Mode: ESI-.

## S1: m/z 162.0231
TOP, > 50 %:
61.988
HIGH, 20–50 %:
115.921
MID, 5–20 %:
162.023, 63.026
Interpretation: Tentative composition C5H8NO3S-. RT 327 s. Collision energy 57.

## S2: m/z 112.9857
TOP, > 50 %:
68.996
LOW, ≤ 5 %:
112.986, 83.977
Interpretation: Tentatively Trifluoroacetic acid, O=C(O)C(F)(F)F or a related isomer (C2HF3O2, [M-H]-). Likely class: Carboxylic acids and derivatives. RT 328 s. Collision energy 57.
Chance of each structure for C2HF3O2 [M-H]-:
  Trifluoroacetic acid, O=C(O)C(F)(F)F: 0.48
  none of these: 0.52
Peak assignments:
  m/z 112.986 precursor
  m/z 68.996 CF3-

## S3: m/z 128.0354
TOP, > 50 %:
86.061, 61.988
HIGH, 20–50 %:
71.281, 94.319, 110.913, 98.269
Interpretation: Composition C5H6NO3-; not identified further. Some main peaks are unassigned, so the spectrum may be mixed. RT 328 s. Collision energy 57.

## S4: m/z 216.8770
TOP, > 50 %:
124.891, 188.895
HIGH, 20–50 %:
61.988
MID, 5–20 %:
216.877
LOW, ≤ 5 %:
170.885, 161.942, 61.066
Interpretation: Reads as inorganic or metal-containing ion. RT 334 s. Collision energy 57.

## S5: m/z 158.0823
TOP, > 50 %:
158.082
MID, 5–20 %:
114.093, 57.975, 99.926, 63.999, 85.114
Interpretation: Ion C7H12NO3-, likely [M-H]- of C7H13NO3; structure open. RT 334 s. Collision energy 57.

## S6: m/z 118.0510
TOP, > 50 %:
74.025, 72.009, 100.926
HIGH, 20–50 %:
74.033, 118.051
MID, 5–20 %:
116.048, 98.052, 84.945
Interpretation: [M-H]- of C4H9NO3, probably threonine, CC(O)C(N)C(=O)O. This scan alone may not settle the call. RT 337 s. Collision energy 57.
Chance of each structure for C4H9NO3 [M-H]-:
  threonine, CC(O)C(N)C(=O)O: 0.84
  2,3-dihydroxybutanamide, CC(O)C(O)C(N)=O: 0.04
  none of these: 0.12
Peak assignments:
  m/z 74.025 C2H4NO2- glycinate
  m/z 72.009 C2H2NO2-

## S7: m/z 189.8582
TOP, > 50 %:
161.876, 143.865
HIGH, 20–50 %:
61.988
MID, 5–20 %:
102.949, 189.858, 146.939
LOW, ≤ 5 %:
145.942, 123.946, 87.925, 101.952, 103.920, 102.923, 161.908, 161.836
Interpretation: Reads as inorganic or metal-containing ion. RT 338 s. Collision energy 57.

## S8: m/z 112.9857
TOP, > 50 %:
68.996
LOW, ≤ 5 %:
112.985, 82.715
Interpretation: [M-H]- of C2HF3O2, probably Trifluoroacetic acid, O=C(O)C(F)(F)F. Likely class: Carboxylic acids and derivatives. This scan alone may not settle the call. RT 338 s. Collision energy 57.
Chance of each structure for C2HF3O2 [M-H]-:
  Trifluoroacetic acid, O=C(O)C(F)(F)F: 0.72
  none of these: 0.28
Peak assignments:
  m/z 112.985 precursor
  m/z 68.996 CF3-

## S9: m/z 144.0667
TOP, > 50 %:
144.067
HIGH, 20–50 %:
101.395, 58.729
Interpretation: Tentative composition C6H10NO3-. This scan alone may not settle the call. RT 341 s. Collision energy 57.

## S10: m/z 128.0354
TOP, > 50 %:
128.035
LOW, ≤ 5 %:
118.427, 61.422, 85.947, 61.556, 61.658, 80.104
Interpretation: Tentative composition C5H6NO3-. This scan alone may not settle the call. RT 342 s. Collision energy 57.

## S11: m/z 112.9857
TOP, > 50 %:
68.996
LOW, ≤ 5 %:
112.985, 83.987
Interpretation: [M-H]- of C2HF3O2, probably Trifluoroacetic acid, O=C(O)C(F)(F)F. Likely class: Carboxylic acids and derivatives. This scan alone may not settle the call. RT 343 s. Collision energy 57.
Chance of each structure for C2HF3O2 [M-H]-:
  Trifluoroacetic acid, O=C(O)C(F)(F)F: 0.72
  none of these: 0.28
Peak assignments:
  m/z 112.985 precursor
  m/z 68.996 CF3-

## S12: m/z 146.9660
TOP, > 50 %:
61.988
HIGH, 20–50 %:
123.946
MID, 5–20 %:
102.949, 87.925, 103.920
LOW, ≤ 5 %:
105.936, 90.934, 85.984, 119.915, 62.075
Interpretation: Reads as inorganic or metal-containing ion. The spectrum may be mixed. RT 343 s. Collision energy 57.

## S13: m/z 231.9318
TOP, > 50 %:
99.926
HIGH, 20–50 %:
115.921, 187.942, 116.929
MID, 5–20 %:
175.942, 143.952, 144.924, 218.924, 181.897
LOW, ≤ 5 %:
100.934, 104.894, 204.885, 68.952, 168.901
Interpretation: Reads as inorganic or metal-containing ion. RT 345 s. Collision energy 57.

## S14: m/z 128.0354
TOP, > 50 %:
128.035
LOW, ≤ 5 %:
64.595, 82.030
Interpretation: Composition C5H6NO3-; not identified further. This scan alone may not settle the call. RT 347 s. Collision energy 57.

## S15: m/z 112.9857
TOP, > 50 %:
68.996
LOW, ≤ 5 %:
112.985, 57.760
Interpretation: [M-H]- of C2HF3O2, probably Trifluoroacetic acid, O=C(O)C(F)(F)F. This scan alone may not settle the call. RT 348 s. Collision energy 57.
Chance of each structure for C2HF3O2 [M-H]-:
  Trifluoroacetic acid, O=C(O)C(F)(F)F: 0.76
  none of these: 0.24
Peak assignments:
  m/z 112.985 precursor
  m/z 68.996 CF3-

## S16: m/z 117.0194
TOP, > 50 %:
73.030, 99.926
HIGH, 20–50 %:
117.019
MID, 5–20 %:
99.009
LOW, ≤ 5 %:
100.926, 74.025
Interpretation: [M-H]- of C4H6O4, probably Succinic acid, O=C(O)CCC(=O)O. RT 349 s. Collision energy 57.
Chance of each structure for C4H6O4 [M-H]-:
  Succinic acid, O=C(O)CCC(=O)O: 0.75
  none of these: 0.25
Peak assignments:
  m/z 117.019 precursor
  m/z 99.009 C4H3O3-
  m/z 73.030 C3H5O2-

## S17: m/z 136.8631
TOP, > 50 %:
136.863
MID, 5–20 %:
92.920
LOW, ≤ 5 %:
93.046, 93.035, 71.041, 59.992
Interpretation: No formula scored well. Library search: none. RT 351 s. Collision energy 57.

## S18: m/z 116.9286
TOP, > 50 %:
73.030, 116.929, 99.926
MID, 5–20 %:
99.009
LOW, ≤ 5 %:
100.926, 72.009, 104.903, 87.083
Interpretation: No formula scored well. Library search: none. The spectrum may be mixed. RT 352 s. Collision energy 57.

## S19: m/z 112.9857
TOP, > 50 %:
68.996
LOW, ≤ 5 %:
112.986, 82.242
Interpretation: [M-H]- of C2HF3O2, probably Trifluoroacetic acid, O=C(O)C(F)(F)F. Likely class: Carboxylic acids and derivatives. This scan alone may not settle the call. RT 352 s. Collision energy 57.
Chance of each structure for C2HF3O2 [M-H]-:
  Trifluoroacetic acid, O=C(O)C(F)(F)F: 0.70
  none of these: 0.30
Peak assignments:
  m/z 112.986 precursor
  m/z 68.996 CF3-

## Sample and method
Species named by the depositors: Eggerthella lenta
Instrument: Thermo Q Exactive HF hybrid Orbitrap
Sample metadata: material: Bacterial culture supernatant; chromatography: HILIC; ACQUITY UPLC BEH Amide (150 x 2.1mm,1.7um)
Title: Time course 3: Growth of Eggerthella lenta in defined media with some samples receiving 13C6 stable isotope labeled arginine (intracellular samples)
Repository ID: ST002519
